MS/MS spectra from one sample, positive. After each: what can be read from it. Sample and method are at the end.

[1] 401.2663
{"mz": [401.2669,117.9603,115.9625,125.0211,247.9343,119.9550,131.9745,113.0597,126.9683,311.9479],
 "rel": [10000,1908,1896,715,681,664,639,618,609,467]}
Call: Ion formula probably C23H38NaO4+. A better scan would help confirm this. Observed at 6.4 min.

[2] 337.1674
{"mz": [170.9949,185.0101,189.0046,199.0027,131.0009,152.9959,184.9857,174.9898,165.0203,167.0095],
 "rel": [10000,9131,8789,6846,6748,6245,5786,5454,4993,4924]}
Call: Reads as metal adduct ion. Observed at 6.6 min.

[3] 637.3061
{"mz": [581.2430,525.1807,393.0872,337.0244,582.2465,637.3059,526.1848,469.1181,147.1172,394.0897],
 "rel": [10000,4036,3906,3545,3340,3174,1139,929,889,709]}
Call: Ion formula probably C33H51O8P2+. Observed at 6.8 min.
Annotated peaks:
  147.1172 C11H15+
  337.0244 C11H15O8P2+
  393.0872 C15H23O8P2+
  469.1181 C21H27O8P2+
  525.1807 C25H35O8P2+
  581.2430 C29H43O8P2+ (loss of C4H8)
  637.3059 precursor
Possible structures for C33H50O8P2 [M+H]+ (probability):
  CC(C)(C)c1ccc(OP2(=O)OCC3(CO2)COP(=O)(Oc2ccc(C(C)(C)C)cc2C(C)(C)C)OC3)c(C(C)(C)C)c1: 0.47
  none of these: 0.53

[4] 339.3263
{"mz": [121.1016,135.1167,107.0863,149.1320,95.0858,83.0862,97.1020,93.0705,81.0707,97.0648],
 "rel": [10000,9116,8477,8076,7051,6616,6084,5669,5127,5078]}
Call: C22H43O2+; most likely C22H42O2 as [M+H]+. No structure assigned. Observed at 6.9 min.
Annotated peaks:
  81.0707 C6H9+
  83.0862 C6H11+
  93.0705 C7H9+
  95.0858 C7H11+
  97.0648 C6H9O+
  97.1020 C7H13+
  107.0863 C8H11+
  121.1016 C9H13+
  135.1167 C10H15+
  149.1320 C11H17+

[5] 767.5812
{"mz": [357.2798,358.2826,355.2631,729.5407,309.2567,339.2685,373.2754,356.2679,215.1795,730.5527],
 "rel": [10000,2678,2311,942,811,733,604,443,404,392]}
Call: C48H79O7+; most likely C48H78O7 as [M+H]+. No structure assigned. Likely class: Steroids and steroid derivatives. Observed at 7.2 min.
Annotated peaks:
  215.1795 C16H23+
  339.2685 C24H35O+
  355.2631 C24H35O2+
  357.2798 C24H37O2+
  373.2754 C24H37O3+
Possible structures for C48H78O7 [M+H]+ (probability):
  CC(CCC(=O)OC1CCC2(C)C(CCC3C2CC(O)C2(C)C(C(C)CCC(=O)O)CCC32)C1)C1CCC2C3CCC4CC(O)CCC4(C)C3CC(O)C12C: 0.11
  CC(CCC(=O)OC1CCC2(C)C(C1)CC(O)C1C2CCC2(C)C(C(C)CCC(=O)O)CCC12)C1CCC2C3C(O)CC4CC(O)CCC4(C)C3CCC12C: 0.05
  none of these: 0.84

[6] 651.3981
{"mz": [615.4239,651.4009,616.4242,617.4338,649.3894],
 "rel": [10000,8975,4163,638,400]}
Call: C35H61ClNaO7+; most likely C35H61ClO7 as [M+Na]+. No structure assigned. Observed at 7.3 min.
Annotated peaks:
  615.4239 C35H60NaO7+ (loss of HCl)
  651.4009 precursor
Possible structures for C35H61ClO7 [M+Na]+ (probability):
  CCC(CCC(C)C1CCC2C3CC(Cl)C4(O)CC(OC5OC(CO)C(O)C(O)C5O)CCC4(C)C3CCC12C)C(C)C: 0.46
  none of these: 0.54

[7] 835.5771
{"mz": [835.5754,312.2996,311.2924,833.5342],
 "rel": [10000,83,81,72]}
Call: Ion formula probably C42H84NaO14+. Another ion of the same compound would help confirm this. Observed at 7.5 min.

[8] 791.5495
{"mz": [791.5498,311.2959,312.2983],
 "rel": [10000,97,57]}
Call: Tentatively CCCCCCCCCCCCCCCCCC(=O)OCCOCCOCCOCCOCCOCCOCCOCCOCCOCCOCCO or a related isomer (C40H80O13, [M+Na]+). Another ion of the same compound would help confirm this. Observed at 7.5 min.
Annotated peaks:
  311.2959 C20H39O2+
  791.5498 precursor

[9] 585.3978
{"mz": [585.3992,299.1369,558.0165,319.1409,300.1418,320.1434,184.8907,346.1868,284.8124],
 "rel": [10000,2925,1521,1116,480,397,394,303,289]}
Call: The ion is C30H58NaO9+. A better scan would help confirm this. Observed at 7.6 min.

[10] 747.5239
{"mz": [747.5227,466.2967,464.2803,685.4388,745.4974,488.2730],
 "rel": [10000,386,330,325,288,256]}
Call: Ion formula probably C38H76NaO12+. A better scan would help confirm this. Observed at 7.6 min.

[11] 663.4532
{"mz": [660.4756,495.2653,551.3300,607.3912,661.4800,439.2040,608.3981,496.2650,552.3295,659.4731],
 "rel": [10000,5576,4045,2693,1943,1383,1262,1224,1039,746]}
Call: C42H64O4P+; most likely C42H63O4P as [M+H]+. No structure assigned. Likely class: Organic phosphoric acids and derivatives. Observed at 7.6 min.
Annotated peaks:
  439.2040 C26H32O4P+
  495.2653 C30H40O4P+
  551.3300 C34H48O4P+
  607.3912 C38H56O4P+ (loss of C4H8)
  608.3981 C38H57O4P+•
Possible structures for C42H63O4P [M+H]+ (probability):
  Tris(2,4-di-tert-butylphenyl)phosphate, CC(C)(C)c1ccc(OP(=O)(Oc2ccc(C(C)(C)C)cc2C(C)(C)C)Oc2ccc(C(C)(C)C)cc2C(C)(C)C)c(C(C)(C)C)c1: 0.27
  tris(3,5-ditert-butylphenyl) phosphate, CC(C)(C)c1cc(OP(=O)(Oc2cc(C(C)(C)C)cc(C(C)(C)C)c2)Oc2cc(C(C)(C)C)cc(C(C)(C)C)c2)cc(C(C)(C)C)c1: 0.17
  tris(2,5-ditert-butylphenyl) phosphate, CC(C)(C)c1ccc(C(C)(C)C)c(OP(=O)(Oc2cc(C(C)(C)C)ccc2C(C)(C)C)Oc2cc(C(C)(C)C)ccc2C(C)(C)C)c1: 0.06
  tris(3,4-ditert-butylphenyl) phosphate, CC(C)(C)c1ccc(OP(=O)(Oc2ccc(C(C)(C)C)c(C(C)(C)C)c2)Oc2ccc(C(C)(C)C)c(C(C)(C)C)c2)cc1C(C)(C)C: 0.03
  none of these: 0.47

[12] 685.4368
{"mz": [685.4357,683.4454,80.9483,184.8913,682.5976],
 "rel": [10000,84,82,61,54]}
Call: The ion is C42H63NaO4P+. Another ion of the same compound would help confirm this. Observed at 7.6 min.

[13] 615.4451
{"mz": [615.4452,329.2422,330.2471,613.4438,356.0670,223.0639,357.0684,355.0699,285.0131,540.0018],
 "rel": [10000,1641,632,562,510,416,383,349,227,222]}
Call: Reads as siloxane background ion. A better scan would help confirm this. Observed at 7.6 min.

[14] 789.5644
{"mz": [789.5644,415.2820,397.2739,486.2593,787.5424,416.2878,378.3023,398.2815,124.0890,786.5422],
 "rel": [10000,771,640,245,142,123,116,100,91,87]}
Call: [M+Na]+ of C48H78O7; probably CC(CCC(=O)O)C1CCC2C3C(O)CC4CC(OC(=O)CCC(C)C5CCC6C7CCC8CC(O)CCC8(C)C7CC(O)C56C)CCC4(C)C3CCC12C or a near isomer. Likely class: Steroids and steroid derivatives. Observed at 7.7 min.
Annotated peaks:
  397.2739 C26H37O3+
  398.2815 C26H38O3+•
  415.2820 C24H40NaO4+
  486.2593 C26H39NaO7+•
  789.5644 precursor
Possible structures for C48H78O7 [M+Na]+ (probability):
  CC(CCC(=O)O)C1CCC2C3C(O)CC4CC(OC(=O)CCC(C)C5CCC6C7CCC8CC(O)CCC8(C)C7CC(O)C56C)CCC4(C)C3CCC12C: 0.17
  CC(CCC(=O)OC1CCC2(C)C(CCC3C2CC(O)C2(C)C(C(C)CCC(=O)O)CCC32)C1)C1CCC2C3CCC4CC(O)CCC4(C)C3CC(O)C12C: 0.10
  CC(CCC(=O)OC1CCC2(C)C(C1)CC(O)C1C2CCC2(C)C(C(C)CCC(=O)O)CCC12)C1CCC2C3C(O)CC4CC(O)CCC4(C)C3CCC12C: 0.07
  CC(CCC(=O)OC1CC2CC(O)CCC2(C)C2CCC3(C)C(C(C)CCC(=O)O)CCC3C12)C1CCC2C3C(O)CC4CC(O)CCC4(C)C3CCC12C: 0.04
  CC(CCC(=O)OC1CCC2(C)C(CCC3C2CC(O)C2(C)C(C(C)CCC(=O)O)CCC32)C1)C1CCC2C3C(O)CC4CC(O)CCC4(C)C3CCC12C: 0.03
  none of these: 0.59

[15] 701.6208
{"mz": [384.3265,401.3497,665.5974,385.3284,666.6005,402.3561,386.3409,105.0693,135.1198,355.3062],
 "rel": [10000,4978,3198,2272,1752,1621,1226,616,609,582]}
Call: Ion formula probably C44H81N2O4+. Likely class: Fatty Acyls. Observed at 7.7 min.
Annotated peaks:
  105.0693 C8H9+
  384.3265 C26H42NO+
  386.3409 C26H44NO+
  665.5974 C44H77N2O2+ (loss of 2 H2O)
Possible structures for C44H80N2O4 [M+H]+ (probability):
  CCCCCCC(O)CCCCCCCCCCC(=O)NCc1cccc(CNC(=O)CCCCCCCCCCC(O)CCCCCC)c1: 0.28
  CCCCCCC(O)CCCCCCCCCCC(=O)NCc1ccc(CNC(=O)CCCCCCCCCCC(O)CCCCCC)cc1: 0.17
  CCCCCCCC(O)CCCCCCCCCC(=O)NCc1cccc(CNC(=O)CCCCCCCCCC(O)CCCCCCC)c1: 0.03
  none of these: 0.52
